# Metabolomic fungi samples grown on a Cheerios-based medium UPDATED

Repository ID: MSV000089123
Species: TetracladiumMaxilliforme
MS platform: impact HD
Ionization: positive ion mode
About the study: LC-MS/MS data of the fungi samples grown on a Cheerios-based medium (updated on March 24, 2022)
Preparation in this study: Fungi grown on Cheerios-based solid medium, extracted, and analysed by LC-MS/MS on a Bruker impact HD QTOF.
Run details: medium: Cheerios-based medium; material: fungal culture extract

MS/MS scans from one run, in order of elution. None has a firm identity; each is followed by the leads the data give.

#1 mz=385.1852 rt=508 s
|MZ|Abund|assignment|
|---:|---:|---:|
|121.063|19||
|123.042|59||
|137.059|24||
|164.083|16|C10H12O2+•|
|179.072|16||
|179.105|18|C11H15O2+|
|181.085|28||
|183.065|59||
|195.100|12||
|197.080|19||
|209.084|13||
|223.093|12||
|237.110|16||
|255.122|100||
Which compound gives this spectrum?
Best ion formula, uncertain: C17H30NaO8+. Confidence 0.60.

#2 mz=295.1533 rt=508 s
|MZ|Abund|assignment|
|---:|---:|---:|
|123.043|20||
|179.068|77||
|179.105|11||
|195.103|22||
|207.100|13||
|221.116|13||
|233.117|12||
|235.094|15|C11H16NaO4+ (C3H8O lost)|
|235.132|23|C14H19O3+ (H5NaO2 lost)|
|237.110|100||
|238.115|11||
|293.137|42||
|293.174|31||
|295.153|30|C14H24NaO5+ (precursor)|
Identity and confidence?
Best ion formula, uncertain: C14H24NaO5+. Confidence 0.80.
Ranked candidates for C14H24O5 [M+Na]+: 1,2-bis[(4S)-2,2-dimethyl-1,3-dioxolan-4-yl]but-3-en-2-ol, C=CC(O)(CC1COC(C)(C)O1)C1COC(C)(C)O1, p=16%; none of these, p=84%

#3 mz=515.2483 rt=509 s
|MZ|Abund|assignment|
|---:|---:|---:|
|123.043|59||
|137.058|59||
|181.084|100||
|193.084|33||
|195.101|57||
|197.079|53||
|209.081|41||
|237.107|38||
|253.106|45||
|255.122|73||
|267.124|67||
|295.155|37|C16H23O5+|
|311.145|39|C14H24NaO6+|
|325.167|39||
Annotation?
Best ion formula, uncertain: C23H40NaO11+. This scan alone may not settle the call. Confidence 0.72.

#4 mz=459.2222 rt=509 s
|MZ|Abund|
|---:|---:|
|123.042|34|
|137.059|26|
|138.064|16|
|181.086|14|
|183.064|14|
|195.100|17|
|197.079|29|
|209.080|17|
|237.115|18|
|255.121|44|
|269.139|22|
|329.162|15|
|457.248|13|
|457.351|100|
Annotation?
Likely magnesium adduct ion: MgC16H38N3O8Cl+. Confidence 0.85.

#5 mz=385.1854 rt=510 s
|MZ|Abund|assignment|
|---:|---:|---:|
|121.064|30||
|123.043|57||
|125.023|17|C6H5O3+|
|137.059|15||
|138.066|18|C8H10O2+•|
|163.074|15||
|164.081|14||
|179.068|14||
|181.084|31||
|183.064|47||
|197.079|22||
|209.079|19||
|237.112|17||
|255.122|100||
Which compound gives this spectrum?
Best ion formula, uncertain: C17H30NaO8+. Confidence 0.60.

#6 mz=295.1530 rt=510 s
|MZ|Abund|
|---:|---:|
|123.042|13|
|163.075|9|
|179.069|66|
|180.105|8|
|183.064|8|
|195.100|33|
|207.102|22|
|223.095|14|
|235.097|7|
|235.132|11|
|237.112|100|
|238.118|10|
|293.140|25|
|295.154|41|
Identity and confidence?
Best ion formula, uncertain: C14H24NaO5+.

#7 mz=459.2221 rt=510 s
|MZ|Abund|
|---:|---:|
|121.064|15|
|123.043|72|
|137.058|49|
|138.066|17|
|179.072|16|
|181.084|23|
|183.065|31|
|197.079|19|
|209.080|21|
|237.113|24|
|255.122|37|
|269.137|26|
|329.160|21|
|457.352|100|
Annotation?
Likely magnesium adduct ion: MgC16H38N3O8Cl+. Confidence 0.85.

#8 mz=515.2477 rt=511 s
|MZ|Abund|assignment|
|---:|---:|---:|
|123.043|100||
|137.058|64||
|165.054|53||
|181.085|67||
|183.066|52||
|195.102|74||
|197.080|62||
|209.081|49||
|211.098|41||
|223.096|49||
|237.113|90||
|255.121|87||
|267.122|60||
|325.165|42|C17H25O6+|
What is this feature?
Best ion formula, uncertain: C23H40NaO11+. This scan alone may not settle the call. Confidence 0.73.
